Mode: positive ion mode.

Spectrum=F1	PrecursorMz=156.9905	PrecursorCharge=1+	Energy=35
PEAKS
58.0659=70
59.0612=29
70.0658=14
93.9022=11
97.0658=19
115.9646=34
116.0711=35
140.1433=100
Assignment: Not annotated. The spectrum may be mixed. RT 25.0 min.

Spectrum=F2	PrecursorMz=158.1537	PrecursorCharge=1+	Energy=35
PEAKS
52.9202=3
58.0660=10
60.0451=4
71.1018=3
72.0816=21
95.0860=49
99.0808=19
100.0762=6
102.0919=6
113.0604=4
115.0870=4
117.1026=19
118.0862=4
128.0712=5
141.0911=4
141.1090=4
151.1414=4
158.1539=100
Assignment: C9H20NO+; most likely C9H19NO as [M+H]+. No structure assigned. The spectrum may be mixed. RT 25.0 min.
Assigned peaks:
- 158.1539 precursor
- 102.0919 C5H12NO+ (C4H8 lost)
- 100.0762 C5H10NO+ (C4H10 lost)
- 99.0808 C6H11O+ (C3H9N lost)
- 95.0860 C7H11+ (C2H9NO lost)
- 72.0816 C4H10N+ (C5H10O lost)
- 60.0451 C2H6NO+ (C7H14 lost)
- 58.0660 C3H8N+

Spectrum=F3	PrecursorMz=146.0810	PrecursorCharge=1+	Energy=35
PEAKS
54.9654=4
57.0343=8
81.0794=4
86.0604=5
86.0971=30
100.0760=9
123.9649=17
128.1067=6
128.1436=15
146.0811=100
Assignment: C6H12NO3+; most likely C6H11NO3 as [M+H]+. No structure assigned. RT 25.1 min.
Assigned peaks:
- 146.0811 precursor
- 100.0760 C5H10NO+ (CH2O2 lost)
- 86.0604 C4H8NO+ (C2H4O2 lost)
- 57.0343 C3H5O+ (C3H7NO2 lost)

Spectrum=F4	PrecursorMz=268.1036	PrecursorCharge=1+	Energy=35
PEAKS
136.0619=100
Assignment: The ion is C10H14N5O4+. A better scan would help confirm this. RT 25.2 min.
Chance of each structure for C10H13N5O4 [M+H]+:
- Adenosine, Nc1ncnc2c1ncn2C1OC(CO)C(O)C1O (0.22)
- 2-(6-aminopurin-9-yl)-5-methoxyoxolane-3,4-diol, COC1OC(n2cnc3c(N)ncnc32)C(O)C1O (0.03)
- 2-(hydroxymethyl)-5-(2-imino-1H-purin-9-yl)oxolane-3,4-diol, N=c1nc2c(c[nH]1)ncn2C1OC(CO)C(O)C1O (0.03)
- none of these (0.72)

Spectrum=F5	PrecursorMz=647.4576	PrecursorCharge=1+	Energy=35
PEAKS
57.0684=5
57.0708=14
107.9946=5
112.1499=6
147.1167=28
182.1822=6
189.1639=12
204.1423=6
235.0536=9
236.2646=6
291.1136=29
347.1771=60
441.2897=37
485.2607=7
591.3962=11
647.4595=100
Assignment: Ranked ion formulas (unconfirmed): C37H64N2O5P+ (score 0.13, explains 74%). Losses from the precursor: C4H8 to 591.3962. Small ions: 57.0708 C4H9+. RT 25.2 min.

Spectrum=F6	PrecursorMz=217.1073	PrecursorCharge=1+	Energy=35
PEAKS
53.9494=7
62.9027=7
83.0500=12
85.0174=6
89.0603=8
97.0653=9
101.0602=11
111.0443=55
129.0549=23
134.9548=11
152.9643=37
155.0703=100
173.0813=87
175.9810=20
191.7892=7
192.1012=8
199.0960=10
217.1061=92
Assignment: Tentative composition C9H14N4NaO+. Likely class: Carboxylic acids and derivatives. RT 25.2 min.
Assigned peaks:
- 217.1061 precursor
- 199.0960 C9H12N4Na+ (H2O lost)
- 173.0813 C7H10N4Na+ (C2H4O lost)
- 129.0549 C7H8NNa+•
- 111.0443 C4H5N3O+•
- 97.0653 C6H9O+
- 83.0500 C5H7O+

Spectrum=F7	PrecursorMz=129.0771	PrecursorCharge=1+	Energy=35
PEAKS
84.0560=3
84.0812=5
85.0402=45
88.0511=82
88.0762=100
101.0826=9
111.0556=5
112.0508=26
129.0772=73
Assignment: The ion is C4H9N4O+. Likely class: Carboxylic acids and derivatives. RT 25.5 min.
Assigned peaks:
- 129.0772 precursor
- 112.0508 C4H6N3O+ (NH3 lost)
- 85.0402 C3H5N2O+ (CH4N2 lost)

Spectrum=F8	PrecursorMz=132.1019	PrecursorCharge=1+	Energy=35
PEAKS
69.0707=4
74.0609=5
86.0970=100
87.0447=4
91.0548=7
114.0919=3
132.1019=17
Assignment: Tentatively Isoleucine, CCC(C)C(N)C(=O)O or a related isomer (C6H13NO2, [M+H]+). Likely class: Carboxylic acids and derivatives. RT 25.5 min.
Assigned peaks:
- 132.1019 precursor
- 86.0970 C5H12N+ (CH2O2 lost)
- 74.0609 C3H8NO+ (C3H6O lost)
Chance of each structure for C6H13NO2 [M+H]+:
- Isoleucine, CCC(C)C(N)C(=O)O (0.26)
- Leucine, CC(C)CC(N)C(=O)O (0.09)
- Norleucine, CCCCC(N)C(=O)O (0.03)
- none of these (0.62)

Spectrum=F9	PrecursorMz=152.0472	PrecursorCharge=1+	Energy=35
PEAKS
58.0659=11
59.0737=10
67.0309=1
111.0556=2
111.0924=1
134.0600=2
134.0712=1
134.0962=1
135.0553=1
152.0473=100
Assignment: Tentative composition C6H11KNO+. This ion alone may not settle the call. RT 25.6 min.
Assigned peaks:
- 152.0473 precursor
- 58.0659 C3H8N+ (C3H3KO lost)

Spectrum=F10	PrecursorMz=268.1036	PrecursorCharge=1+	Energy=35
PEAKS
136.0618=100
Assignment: Tentative composition C10H14N5O4+. RT 25.6 min.
Chance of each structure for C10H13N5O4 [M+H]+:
- Adenosine, Nc1ncnc2c1ncn2C1OC(CO)C(O)C1O (0.30)
- none of these (0.70)

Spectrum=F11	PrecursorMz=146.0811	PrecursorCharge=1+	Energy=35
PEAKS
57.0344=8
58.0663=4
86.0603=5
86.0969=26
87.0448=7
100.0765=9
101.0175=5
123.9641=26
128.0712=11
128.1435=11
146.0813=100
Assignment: C6H12NO3+; most likely C6H11NO3 as [M+H]+. No structure assigned. RT 25.7 min.
Assigned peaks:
- 146.0813 precursor
- 128.0712 C6H10NO2+ (H2O lost)
- 100.0765 C5H10NO+ (CH2O2 lost)
- 87.0448 C4H7O2+ (C2H5NO lost)
- 86.0603 C4H8NO+ (C2H4O2 lost)
- 58.0663 C3H8N+ (C3H4O3 lost)
- 57.0344 C3H5O+ (C3H7NO2 lost)

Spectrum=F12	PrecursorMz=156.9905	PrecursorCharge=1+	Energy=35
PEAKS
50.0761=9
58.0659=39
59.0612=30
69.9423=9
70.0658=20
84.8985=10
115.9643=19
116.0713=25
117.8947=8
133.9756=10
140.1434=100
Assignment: Unknown. The spectrum may be mixed. RT 25.7 min.

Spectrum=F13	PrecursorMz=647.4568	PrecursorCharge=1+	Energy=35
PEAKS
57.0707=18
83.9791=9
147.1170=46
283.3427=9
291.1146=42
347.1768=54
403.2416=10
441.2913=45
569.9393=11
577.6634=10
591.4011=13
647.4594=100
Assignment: [M+H]+ of C42H63O3P; best candidate, uncertain: Irgafos 168, CC(C)(C)c1ccc(OP(Oc2ccc(C(C)(C)C)cc2C(C)(C)C)Oc2ccc(C(C)(C)C)cc2C(C)(C)C)c(C(C)(C)C)c1. RT 25.8 min.
Assigned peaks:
- 647.4594 precursor
- 591.4011 C38H56O3P+ (C4H8 lost)
- 403.2416 C24H36O3P+
- 347.1768 C20H28O3P+
- 291.1146 C16H20O3P+
- 147.1170 C11H15+
- 57.0707 C4H9+
Chance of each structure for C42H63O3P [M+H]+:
- Irgafos 168, CC(C)(C)c1ccc(OP(Oc2ccc(C(C)(C)C)cc2C(C)(C)C)Oc2ccc(C(C)(C)C)cc2C(C)(C)C)c(C(C)(C)C)c1 (0.59)
- tris(3,5-ditert-butylphenyl) phosphite, CC(C)(C)c1cc(OP(Oc2cc(C(C)(C)C)cc(C(C)(C)C)c2)Oc2cc(C(C)(C)C)cc(C(C)(C)C)c2)cc(C(C)(C)C)c1 (0.04)
- none of these (0.37)

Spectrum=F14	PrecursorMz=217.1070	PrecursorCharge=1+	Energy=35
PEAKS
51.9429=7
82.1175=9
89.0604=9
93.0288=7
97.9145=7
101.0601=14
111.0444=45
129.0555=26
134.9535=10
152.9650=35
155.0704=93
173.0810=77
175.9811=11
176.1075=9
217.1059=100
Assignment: Tentative composition C9H14N4NaO+. Likely class: Carboxylic acids and derivatives. RT 25.8 min.
Assigned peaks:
- 217.1059 precursor
- 176.1075 C9H12N4+•
- 173.0810 C7H10N4Na+ (C2H4O lost)
- 129.0555 C7H8NNa+•
- 111.0444 C4H5N3O+•

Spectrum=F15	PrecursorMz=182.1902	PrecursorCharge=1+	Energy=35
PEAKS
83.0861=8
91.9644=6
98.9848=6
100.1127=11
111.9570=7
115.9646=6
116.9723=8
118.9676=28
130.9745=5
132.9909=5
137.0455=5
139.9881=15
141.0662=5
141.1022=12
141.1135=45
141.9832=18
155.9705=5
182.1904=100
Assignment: Tentative composition C12H24N+. Much of the strong signal is not assigned to this ion. The spectrum may be mixed. RT 26.0 min.

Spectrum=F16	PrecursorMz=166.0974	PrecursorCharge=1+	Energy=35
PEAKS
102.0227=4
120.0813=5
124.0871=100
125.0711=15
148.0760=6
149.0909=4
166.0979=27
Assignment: C8H12N3O+; most likely C8H11N3O as [M+H]+. No structure assigned. RT 26.0 min.
Assigned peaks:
- 166.0979 precursor
- 125.0711 C6H9N2O+ (C2H3N lost)
- 124.0871 C6H10N3+ (C2H2O lost)

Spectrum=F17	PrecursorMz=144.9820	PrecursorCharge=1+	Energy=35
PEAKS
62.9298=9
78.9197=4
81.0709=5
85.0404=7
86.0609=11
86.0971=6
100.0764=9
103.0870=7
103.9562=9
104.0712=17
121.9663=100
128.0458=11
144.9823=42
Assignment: Tentative composition C2H7ClO3P+. Much of the strong signal is not assigned to this ion. RT 26.1 min.

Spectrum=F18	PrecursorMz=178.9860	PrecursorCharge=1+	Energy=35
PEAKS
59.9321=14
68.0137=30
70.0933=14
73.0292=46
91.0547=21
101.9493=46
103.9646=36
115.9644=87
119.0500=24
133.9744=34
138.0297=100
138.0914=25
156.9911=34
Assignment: Likely inorganic or metal-containing ion. RT 26.1 min.

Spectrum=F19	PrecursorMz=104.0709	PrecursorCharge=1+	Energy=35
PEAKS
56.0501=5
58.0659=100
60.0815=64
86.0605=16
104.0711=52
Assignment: C4H10NO2+; most likely C4H9NO2 as [M+H]+. No structure assigned. The spectrum may be mixed. RT 26.3 min.
Assigned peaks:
- 104.0711 precursor
- 86.0605 C4H8NO+ (H2O lost)
- 60.0815 C3H10N+ (CO2 lost)
- 58.0659 C3H8N+ (CH2O2 lost)
- 56.0501 C3H6N+ (CH4O2 lost)
Chance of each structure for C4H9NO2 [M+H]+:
- N-Ethylglycine, CCNCC(=O)O (0.09)
- Dimethylglycine, CN(C)CC(=O)O (0.09)
- 2-aminobutyric acid, CCC(N)C(=O)O (0.06)
- 2-(dimethylamino)-2-hydroxyacetaldehyde, CN(C)C(O)C=O (0.05)
- 3-amino-1-hydroxybutan-2-one, CC(N)C(=O)CO (0.04)
- none of these (0.67)

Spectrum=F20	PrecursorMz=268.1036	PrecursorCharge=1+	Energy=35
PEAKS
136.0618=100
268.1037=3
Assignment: C10H14N5O4+; most likely C10H13N5O4 as [M+H]+. No structure assigned. A better scan would help confirm this. RT 26.3 min.
Chance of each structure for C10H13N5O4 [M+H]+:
- Adenosine, Nc1ncnc2c1ncn2C1OC(CO)C(O)C1O (0.26)
- 2-(6-aminopurin-9-yl)-5-methoxyoxolane-3,4-diol, COC1OC(n2cnc3c(N)ncnc32)C(O)C1O (0.03)
- none of these (0.71)

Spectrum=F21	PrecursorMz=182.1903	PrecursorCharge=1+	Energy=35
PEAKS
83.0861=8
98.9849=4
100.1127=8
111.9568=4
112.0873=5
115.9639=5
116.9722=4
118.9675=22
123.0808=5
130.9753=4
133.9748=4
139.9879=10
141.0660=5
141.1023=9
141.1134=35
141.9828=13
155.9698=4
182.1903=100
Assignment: Tentative composition C12H24N+. RT 26.4 min.

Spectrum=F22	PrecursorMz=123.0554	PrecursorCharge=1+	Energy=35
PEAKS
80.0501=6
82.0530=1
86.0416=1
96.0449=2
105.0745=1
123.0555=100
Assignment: Tentatively Isonicotinamide, NC(=O)c1ccncc1 or a related isomer (C6H6N2O, [M+H]+). RT 26.4 min.
Assigned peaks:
- 123.0555 precursor
- 96.0449 C5H6NO+ (HCN lost)
- 80.0501 C5H6N+ (HNCO lost)
Chance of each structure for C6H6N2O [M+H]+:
- Nicotinamide, NC(=O)c1cccnc1 (0.30)
- Isonicotinamide, NC(=O)c1ccncc1 (0.30)
- none of these (0.40)

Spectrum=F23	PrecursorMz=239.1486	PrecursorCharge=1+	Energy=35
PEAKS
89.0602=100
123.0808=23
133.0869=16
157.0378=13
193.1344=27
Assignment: [M+H]+ of C10H22O6; best candidate, uncertain: pentaethylene glycol, OCCOCCOCCOCCOCCO. RT 26.5 min.
Assigned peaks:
- 133.0869 C6H13O3+
- 123.0808 C8H11O+
- 89.0602 C4H9O2+
Chance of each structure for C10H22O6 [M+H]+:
- pentaethylene glycol, OCCOCCOCCOCCOCCO (0.65)
- none of these (0.35)

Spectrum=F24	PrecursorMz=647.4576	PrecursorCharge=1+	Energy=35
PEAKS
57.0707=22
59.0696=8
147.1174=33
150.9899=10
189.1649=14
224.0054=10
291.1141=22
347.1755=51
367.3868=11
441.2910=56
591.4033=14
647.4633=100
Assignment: Small ions: 147.1174 C11H15+, 57.0707 C4H9+. RT 26.6 min.

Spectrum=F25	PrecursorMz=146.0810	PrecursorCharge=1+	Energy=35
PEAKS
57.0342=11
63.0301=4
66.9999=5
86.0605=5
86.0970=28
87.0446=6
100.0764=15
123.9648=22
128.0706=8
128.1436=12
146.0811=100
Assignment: C6H12NO3+; most likely C6H11NO3 as [M+H]+. No structure assigned. The spectrum may be mixed. RT 26.6 min.
Assigned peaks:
- 146.0811 precursor
- 128.0706 C6H10NO2+ (H2O lost)
- 100.0764 C5H10NO+ (CH2O2 lost)
- 87.0446 C4H7O2+ (C2H5NO lost)
- 86.0605 C4H8NO+ (C2H4O2 lost)
- 57.0342 C3H5O+ (C3H7NO2 lost)

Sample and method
This injection: a blank or control run
Repository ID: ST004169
